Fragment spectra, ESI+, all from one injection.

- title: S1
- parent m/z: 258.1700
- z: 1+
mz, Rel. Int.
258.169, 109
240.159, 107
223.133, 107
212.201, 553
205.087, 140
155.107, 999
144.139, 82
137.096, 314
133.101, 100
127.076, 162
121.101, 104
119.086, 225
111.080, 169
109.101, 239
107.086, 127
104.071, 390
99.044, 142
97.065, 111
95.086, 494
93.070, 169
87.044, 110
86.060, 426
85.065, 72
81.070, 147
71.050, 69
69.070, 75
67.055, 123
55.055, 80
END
Likely formula C13H23NO4 ([M+H]+, ion C13H24NO4+). (p = 0.83). Retention time: 3.1 min.
Annotated peaks: m/z 258.169 C13H24NO4+ (precursor) | m/z 240.159 C13H22NO3+ (loss of H2O) | m/z 223.133 C13H19O3+ (loss of H2O + NH3) | m/z 155.107 C9H15O2+ | m/z 144.139 C8H18NO+ | m/z 137.096 C9H13O+ | m/z 127.076 C7H11O2+ | m/z 119.086 C9H11+ | m/z 111.080 C7H11O+ | m/z 109.101 C8H13+ | m/z 107.086 C8H11+ | m/z 104.071 C4H10NO2+ | m/z 99.044 C5H7O2+ | m/z 97.065 C6H9O+ | m/z 95.086 C7H11+ | m/z 93.070 C7H9+ | m/z 87.044 C4H7O2+ | m/z 86.060 C4H8NO+ | m/z 85.065 C5H9O+ | m/z 81.070 C6H9+ | m/z 71.050 C4H7O+ | m/z 69.070 C5H9+ | m/z 67.055 C5H7+ | m/z 55.055 C4H7+

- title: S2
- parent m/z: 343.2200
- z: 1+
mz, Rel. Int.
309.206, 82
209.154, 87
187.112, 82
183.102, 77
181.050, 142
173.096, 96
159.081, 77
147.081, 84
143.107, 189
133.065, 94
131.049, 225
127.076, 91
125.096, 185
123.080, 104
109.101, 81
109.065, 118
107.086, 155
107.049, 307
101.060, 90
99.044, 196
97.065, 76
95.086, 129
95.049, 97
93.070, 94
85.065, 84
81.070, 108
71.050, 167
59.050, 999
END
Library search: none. No confident formula. Small ions: 109.101 C8H13+, 107.086 C8H11+, 95.086 C7H11+, 93.070 C7H9+, 81.070 C6H9+, 71.050 C4H7O+, 59.050 C3H7O+. Retention time: 3.3 min.

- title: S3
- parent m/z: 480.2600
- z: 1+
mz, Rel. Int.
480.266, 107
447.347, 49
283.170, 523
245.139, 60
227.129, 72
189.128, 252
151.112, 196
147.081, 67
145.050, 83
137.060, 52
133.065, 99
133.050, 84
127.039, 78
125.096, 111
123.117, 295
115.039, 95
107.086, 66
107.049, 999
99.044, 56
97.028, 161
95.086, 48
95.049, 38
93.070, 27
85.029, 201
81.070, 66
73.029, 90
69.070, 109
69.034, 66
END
Likely OCC1OC(OC(CCCCc2ccc(O)cc2)CCc2ccc(O)cc2)C(O)C(O)C1O or a close isomer (C25H34O8, [M+NH4]+). Class: Diarylheptanoids. (p = 0.74). Retention time: 3.3 min.
Annotated peaks: m/z 283.170 C19H23O2+ | m/z 245.139 C12H21O5+ | m/z 227.129 C12H19O4+ | m/z 189.128 C13H17O+ | m/z 151.112 C10H15O+ | m/z 147.081 C10H11O+ | m/z 145.050 C6H9O4+ | m/z 137.060 C8H9O2+ | m/z 133.065 C9H9O+ | m/z 133.050 C5H9O4+ | m/z 127.039 C6H7O3+ | m/z 123.117 C9H15+ | m/z 115.039 C5H7O3+ | m/z 107.086 C8H11+ | m/z 107.049 C7H7O+ | m/z 99.044 C5H7O2+ | m/z 97.028 C5H5O2+ | m/z 95.086 C7H11+ | m/z 85.029 C4H5O2+ | m/z 81.070 C6H9+ | m/z 73.029 C3H5O2+ | m/z 69.070 C5H9+ | m/z 69.034 C4H5O+
Possible structures for C25H34O8 [M+NH4]+ (probability): OCC1OC(OC(CCCCc2ccc(O)cc2)CCc2ccc(O)cc2)C(O)C(O)C1O 74% | OCC1OC(Oc2ccc(CCCCC(O)CCc3ccc(O)cc3)cc2)C(O)C(O)C1O 7% | other 19%

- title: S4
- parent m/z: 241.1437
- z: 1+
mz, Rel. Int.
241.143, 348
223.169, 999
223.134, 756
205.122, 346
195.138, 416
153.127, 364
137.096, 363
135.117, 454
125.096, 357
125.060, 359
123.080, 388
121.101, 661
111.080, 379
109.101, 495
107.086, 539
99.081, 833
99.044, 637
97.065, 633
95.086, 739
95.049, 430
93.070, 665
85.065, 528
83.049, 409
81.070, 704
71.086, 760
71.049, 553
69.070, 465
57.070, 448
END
Composition C13H21O4+; not identified further. (p = 0.99). Retention time: 3.6 min.
Annotated peaks: m/z 241.143 C13H21O4+ (precursor) | m/z 223.134 C13H19O3+ (loss of H2O) | m/z 205.122 C13H17O2+ (loss of 2 H2O) | m/z 195.138 C12H19O2+ (loss of CH2O2) | m/z 153.127 C10H17O+ (loss of C3H4O3) | m/z 137.096 C9H13O+ | m/z 135.117 C10H15+ | m/z 125.060 C7H9O2+ | m/z 111.080 C7H11O+ | m/z 109.101 C8H13+ | m/z 107.086 C8H11+ | m/z 99.081 C6H11O+ | m/z 99.044 C5H7O2+ | m/z 97.065 C6H9O+ | m/z 95.086 C7H11+ | m/z 95.049 C6H7O+ | m/z 93.070 C7H9+ | m/z 85.065 C5H9O+ | m/z 83.049 C5H7O+ | m/z 81.070 C6H9+ | m/z 71.086 C5H11+ | m/z 71.049 C4H7O+ | m/z 69.070 C5H9+ | m/z 57.070 C4H9+

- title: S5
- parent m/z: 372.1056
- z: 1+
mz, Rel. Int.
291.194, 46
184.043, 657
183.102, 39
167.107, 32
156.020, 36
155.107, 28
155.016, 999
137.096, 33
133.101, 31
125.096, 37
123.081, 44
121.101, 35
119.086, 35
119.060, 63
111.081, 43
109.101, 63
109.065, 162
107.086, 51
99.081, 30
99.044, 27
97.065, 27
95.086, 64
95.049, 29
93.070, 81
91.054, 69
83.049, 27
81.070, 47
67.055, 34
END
Ion formula probably C15H22N3O4S2+. (p = 0.65). Retention time: 4.3 min.
Annotated peaks: m/z 184.043 C8H10NO2S+ | m/z 155.016 C7H7O2S+ | m/z 119.060 C7H7N2+ | m/z 111.081 C7H11O+ | m/z 109.101 C8H13+ | m/z 109.065 C7H9O+ | m/z 107.086 C8H11+ | m/z 95.086 C7H11+ | m/z 93.070 C7H9+ | m/z 91.054 C7H7+ | m/z 81.070 C6H9+

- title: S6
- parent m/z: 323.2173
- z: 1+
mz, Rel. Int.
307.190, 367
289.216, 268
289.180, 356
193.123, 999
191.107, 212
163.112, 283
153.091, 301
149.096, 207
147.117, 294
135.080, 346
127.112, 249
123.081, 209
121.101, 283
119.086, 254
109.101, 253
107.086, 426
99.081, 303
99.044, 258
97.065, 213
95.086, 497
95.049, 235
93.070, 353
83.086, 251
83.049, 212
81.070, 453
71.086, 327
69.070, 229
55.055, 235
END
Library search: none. No confident formula. Small ions: 147.117 C11H15+, 119.086 C9H11+, 109.101 C8H13+, 107.086 C8H11+, 95.086 C7H11+, 93.070 C7H9+, 83.086 C6H11+, 81.070 C6H9+, 71.086 C5H11+, 69.070 C5H9+, 55.055 C4H7+. Retention time: 4.6 min.

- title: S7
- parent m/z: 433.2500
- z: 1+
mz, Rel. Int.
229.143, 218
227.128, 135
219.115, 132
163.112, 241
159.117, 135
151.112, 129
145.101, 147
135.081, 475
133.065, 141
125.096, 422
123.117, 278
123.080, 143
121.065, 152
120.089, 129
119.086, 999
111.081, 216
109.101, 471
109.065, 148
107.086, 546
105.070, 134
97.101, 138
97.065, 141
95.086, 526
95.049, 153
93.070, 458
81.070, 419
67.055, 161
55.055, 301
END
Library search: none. Tentative formulas, best first: C25H38O4P+ 0.20. Small ions: 163.112 C11H15O+, 159.117 C12H15+, 145.101 C11H13+, 123.117 C9H15+, 119.086 C9H11+, 111.081 C7H11O+, 109.101 C8H13+, 107.086 C8H11+, 105.070 C8H9+, 97.101 C7H13+, 95.086 C7H11+, 93.070 C7H9+, 81.070 C6H9+, 67.055 C5H7+, 55.055 C4H7+. Retention time: 4.6 min.

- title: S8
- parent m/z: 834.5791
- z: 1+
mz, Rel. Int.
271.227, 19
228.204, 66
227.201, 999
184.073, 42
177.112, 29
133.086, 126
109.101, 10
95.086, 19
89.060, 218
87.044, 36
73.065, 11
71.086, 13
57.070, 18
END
Likely CCCCCCCCCCCC(=O)OCCOCCOCCOCCOCCOCCOCCOCCOCCOCCOCCOCCOCCOCCO or a close isomer (C40H80O16, [M+NH4]+). Class: Fatty Acyls. (p = 0.75). Retention time: 5.3 min.
Annotated peaks: m/z 227.201 C14H27O2+ | m/z 89.060 C4H9O2+
Possible structures for C40H80O16 [M+NH4]+ (probability): CCCCCCCCCCCC(=O)OCCOCCOCCOCCOCCOCCOCCOCCOCCOCCOCCOCCOCCOCCO 75% | other 25%

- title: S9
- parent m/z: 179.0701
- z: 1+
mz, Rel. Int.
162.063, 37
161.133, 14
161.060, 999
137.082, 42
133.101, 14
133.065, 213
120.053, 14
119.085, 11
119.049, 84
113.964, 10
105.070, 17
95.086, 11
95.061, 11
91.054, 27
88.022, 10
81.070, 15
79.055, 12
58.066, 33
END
Tentatively 4-Methoxycinnamic acid, COc1ccc(C=CC(=O)O)cc1 (C10H10O3, [M+H]+). Class: Cinnamic acids and derivatives. (p = 0.67). Retention time: 5.7 min.
Annotated peaks: m/z 161.060 C10H9O2+ (loss of H2O) | m/z 133.065 C9H9O+ (loss of CH2O2) | m/z 119.049 C8H7O+ (loss of C2H4O2)
Possible structures for C10H10O3 [M+H]+ (probability): 4-Methoxycinnamic acid, COc1ccc(C=CC(=O)O)cc1 67% | other 33%

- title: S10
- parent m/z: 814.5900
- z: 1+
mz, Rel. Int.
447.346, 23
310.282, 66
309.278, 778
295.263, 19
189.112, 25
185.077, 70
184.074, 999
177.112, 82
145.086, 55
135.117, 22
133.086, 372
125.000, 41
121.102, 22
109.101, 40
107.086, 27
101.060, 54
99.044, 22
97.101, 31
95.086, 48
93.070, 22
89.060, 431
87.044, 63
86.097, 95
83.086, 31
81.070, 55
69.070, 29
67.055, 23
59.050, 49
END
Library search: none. No confident formula. Small ions: 89.060 C4H9O2+, 87.044 C4H7O2+, 86.097 C5H12N+, 81.070 C6H9+. Retention time: 5.7 min.

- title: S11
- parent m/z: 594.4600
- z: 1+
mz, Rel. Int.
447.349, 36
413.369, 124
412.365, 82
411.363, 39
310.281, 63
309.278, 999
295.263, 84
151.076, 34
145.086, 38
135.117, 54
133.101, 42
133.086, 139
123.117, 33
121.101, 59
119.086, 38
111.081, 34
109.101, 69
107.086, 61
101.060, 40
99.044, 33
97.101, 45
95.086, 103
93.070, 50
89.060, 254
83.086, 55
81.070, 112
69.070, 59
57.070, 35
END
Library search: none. No confident formula. Small ions: 135.117 C10H15+, 109.101 C8H13+, 107.086 C8H11+, 95.086 C7H11+, 93.070 C7H9+, 89.060 C4H9O2+, 83.086 C6H11+, 81.070 C6H9+, 69.070 C5H9+. Retention time: 5.7 min.

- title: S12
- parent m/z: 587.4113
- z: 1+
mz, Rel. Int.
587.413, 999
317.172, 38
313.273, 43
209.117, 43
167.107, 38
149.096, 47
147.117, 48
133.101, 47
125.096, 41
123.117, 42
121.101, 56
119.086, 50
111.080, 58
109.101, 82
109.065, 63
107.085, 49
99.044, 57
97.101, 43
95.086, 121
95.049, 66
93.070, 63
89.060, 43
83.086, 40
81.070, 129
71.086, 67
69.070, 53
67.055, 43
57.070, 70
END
[M+Na]+ of C30H60O9; a weak lead is CCCCCCCCCCCCCCCC(=O)OCCOCCOCCOCCOCCOCCOCCO or something close to it. This ion alone may not settle the call. (p = 0.62). Retention time: 5.8 min.
Annotated peaks: m/z 587.413 C30H60NaO9+ (precursor) | m/z 313.273 C19H37O3+ | m/z 209.117 C12H17O3+ | m/z 167.107 C10H15O2+ | m/z 149.096 C10H13O+ | m/z 147.117 C11H15+ | m/z 123.117 C9H15+ | m/z 119.086 C9H11+ | m/z 111.080 C7H11O+ | m/z 109.101 C8H13+ | m/z 109.065 C7H9O+ | m/z 107.085 C8H11+ | m/z 99.044 C5H7O2+ | m/z 97.101 C7H13+ | m/z 95.086 C7H11+ | m/z 95.049 C6H7O+ | m/z 93.070 C7H9+ | m/z 89.060 C4H9O2+ | m/z 83.086 C6H11+ | m/z 81.070 C6H9+ | m/z 71.086 C5H11+ | m/z 69.070 C5H9+ | m/z 67.055 C5H7+ | m/z 57.070 C4H9+

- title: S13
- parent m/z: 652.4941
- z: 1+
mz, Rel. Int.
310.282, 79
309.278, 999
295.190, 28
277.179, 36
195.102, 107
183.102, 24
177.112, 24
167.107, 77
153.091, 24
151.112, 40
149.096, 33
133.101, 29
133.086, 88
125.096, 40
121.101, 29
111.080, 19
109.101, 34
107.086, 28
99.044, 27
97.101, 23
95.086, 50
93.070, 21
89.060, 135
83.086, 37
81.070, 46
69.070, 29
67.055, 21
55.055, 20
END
[M+NH4]+ of C34H66O10; a weak lead is CCCCCCCCC=CCCCCCCCC(=O)OCCOCCOCCOCCOCCOCCOCCOCCO or something close to it. (p = 0.56). Retention time: 5.8 min.
Annotated peaks: m/z 309.278 C20H37O2+ | m/z 195.102 C11H15O3+ | m/z 167.107 C10H15O2+ | m/z 95.086 C7H11+ | m/z 81.070 C6H9+

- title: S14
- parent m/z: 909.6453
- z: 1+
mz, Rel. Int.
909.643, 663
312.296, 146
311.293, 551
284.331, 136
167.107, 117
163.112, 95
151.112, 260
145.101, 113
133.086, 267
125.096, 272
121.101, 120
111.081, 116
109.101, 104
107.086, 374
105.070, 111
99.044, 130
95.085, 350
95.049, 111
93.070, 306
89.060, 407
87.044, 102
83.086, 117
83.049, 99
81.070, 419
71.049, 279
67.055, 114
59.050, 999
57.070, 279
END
Ion formula probably C46H94NaO15+. This ion alone may not settle the call. (p = 0.73). Retention time: 5.9 min.
Annotated peaks: m/z 909.643 C46H94NaO15+ (precursor) | m/z 311.293 C20H39O2+ | m/z 167.107 C10H15O2+ | m/z 163.112 C11H15O+ | m/z 151.112 C10H15O+ | m/z 145.101 C11H13+ | m/z 111.081 C7H11O+ | m/z 109.101 C8H13+ | m/z 107.086 C8H11+ | m/z 105.070 C8H9+ | m/z 99.044 C5H7O2+ | m/z 95.085 C7H11+ | m/z 95.049 C6H7O+ | m/z 93.070 C7H9+ | m/z 89.060 C4H9O2+ | m/z 87.044 C4H7O2+ | m/z 83.086 C6H11+ | m/z 83.049 C5H7O+ | m/z 81.070 C6H9+ | m/z 71.049 C4H7O+ | m/z 67.055 C5H7+ | m/z 59.050 C3H7O+ | m/z 57.070 C4H9+

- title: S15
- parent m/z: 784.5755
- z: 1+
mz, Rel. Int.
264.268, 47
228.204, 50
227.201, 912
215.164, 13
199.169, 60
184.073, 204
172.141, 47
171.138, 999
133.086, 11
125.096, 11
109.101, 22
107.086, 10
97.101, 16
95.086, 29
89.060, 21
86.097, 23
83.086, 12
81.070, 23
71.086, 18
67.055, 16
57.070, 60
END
Likely CCCCCCCCCCCC(=O)OCCOCCOCCOCCOCCOCCOCCOCCOCCOCCOC(=O)CCCCCCC or a close isomer (C40H78O13, [M+NH4]+). Class: Glycerolipids. (p = 0.72). Retention time: 5.9 min.
Annotated peaks: m/z 264.268 C18H34N+ | m/z 227.201 C14H27O2+ | m/z 199.169 C12H23O2+ | m/z 184.073 C9H12O4+• | m/z 171.138 C10H19O2+ | m/z 57.070 C4H9+
Possible structures for C40H78O13 [M+NH4]+ (probability): CCCCCCCCCCCC(=O)OCCOCCOCCOCCOCCOCCOCCOCCOCCOCCOC(=O)CCCCCCC 72% | CCCCCCCCCCCC(=O)OCCOCCOCCOCCOCCOCCOCCOCCOCCOCCOC(=O)C(CC)CCCC 5% | other 23%

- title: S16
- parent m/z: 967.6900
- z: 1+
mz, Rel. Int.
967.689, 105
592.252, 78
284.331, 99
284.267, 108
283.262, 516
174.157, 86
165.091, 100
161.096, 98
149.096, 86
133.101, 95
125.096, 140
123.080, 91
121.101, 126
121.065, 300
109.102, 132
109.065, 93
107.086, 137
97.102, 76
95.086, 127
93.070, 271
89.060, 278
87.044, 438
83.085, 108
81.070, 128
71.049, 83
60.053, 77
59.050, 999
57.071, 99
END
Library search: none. No confident formula. Small ions: 109.102 C8H13+, 107.086 C8H11+, 97.102 C7H13+, 95.086 C7H11+, 93.070 C7H9+, 89.060 C4H9O2+, 87.044 C4H7O2+, 83.085 C6H11+, 81.070 C6H9+, 59.050 C3H7O+, 57.071 C4H9+. Retention time: 6.0 min.

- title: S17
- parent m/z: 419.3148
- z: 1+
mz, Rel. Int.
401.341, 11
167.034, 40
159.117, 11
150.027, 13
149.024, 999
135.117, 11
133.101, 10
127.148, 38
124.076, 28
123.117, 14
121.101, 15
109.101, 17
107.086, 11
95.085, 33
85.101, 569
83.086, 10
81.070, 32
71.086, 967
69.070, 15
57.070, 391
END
Likely formula C26H42O4 ([M+H]+, ion C26H43O4+). Class: Benzene and substituted derivatives. (p = 0.98). Retention time: 6.2 min.
Annotated peaks: m/z 167.034 C8H7O4+ | m/z 149.024 C8H5O3+ | m/z 85.101 C6H13+ | m/z 71.086 C5H11+ | m/z 57.070 C4H9+
Possible structures for C26H42O4 [M+H]+ (probability): Diisononyl phthalate, CC(C)CCCCCCOC(=O)c1ccccc1C(=O)OCCCCCCC(C)C 30% | Bis(3,5,5-trimethylhexyl) phthalate, CC(CCOC(=O)c1ccccc1C(=O)OCCC(C)CC(C)(C)C)CC(C)(C)C 5% | bis(2,4-dimethylheptyl) benzene-1,2-dicarboxylate, CCCC(C)CC(C)COC(=O)c1ccccc1C(=O)OCC(C)CC(C)CCC 3% | other 62%

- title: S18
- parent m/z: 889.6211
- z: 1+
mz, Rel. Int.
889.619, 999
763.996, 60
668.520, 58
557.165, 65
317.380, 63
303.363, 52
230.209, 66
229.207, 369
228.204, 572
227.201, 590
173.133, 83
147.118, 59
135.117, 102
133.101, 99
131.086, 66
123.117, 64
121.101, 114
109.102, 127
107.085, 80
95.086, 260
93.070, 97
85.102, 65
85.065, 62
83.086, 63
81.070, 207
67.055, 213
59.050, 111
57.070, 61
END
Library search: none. No confident formula. Small ions: 173.133 C13H17+, 147.118 C11H15+, 135.117 C10H15+, 131.086 C10H11+, 123.117 C9H15+, 109.102 C8H13+, 107.085 C8H11+, 95.086 C7H11+, 93.070 C7H9+, 85.102 C6H13+, 83.086 C6H11+, 81.070 C6H9+, 67.055 C5H7+, 59.050 C3H7O+, 57.070 C4H9+. Retention time: 6.3 min.

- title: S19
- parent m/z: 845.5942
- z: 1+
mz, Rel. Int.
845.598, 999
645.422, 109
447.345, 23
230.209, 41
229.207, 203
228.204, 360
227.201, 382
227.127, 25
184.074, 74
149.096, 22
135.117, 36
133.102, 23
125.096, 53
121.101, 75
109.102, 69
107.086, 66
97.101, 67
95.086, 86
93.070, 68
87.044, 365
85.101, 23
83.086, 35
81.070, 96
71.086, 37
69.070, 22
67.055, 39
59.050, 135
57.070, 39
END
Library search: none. No confident formula. Small ions: 135.117 C10H15+, 109.102 C8H13+, 107.086 C8H11+, 97.101 C7H13+, 95.086 C7H11+, 93.070 C7H9+, 87.044 C4H7O2+, 85.101 C6H13+, 83.086 C6H11+, 81.070 C6H9+, 71.086 C5H11+, 69.070 C5H9+, 67.055 C5H7+, 59.050 C3H7O+, 57.070 C4H9+. Retention time: 6.4 min.

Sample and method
Organism or sample type: Homo sapiens
Mass spectrometer: Q Exactive
Extract: ethanol-water (9:1)
Clinical group: healthy
Method: C18 positive ESI, Q Exactive
Material: arm skin
Project: Amerindians UrbanizationGradient
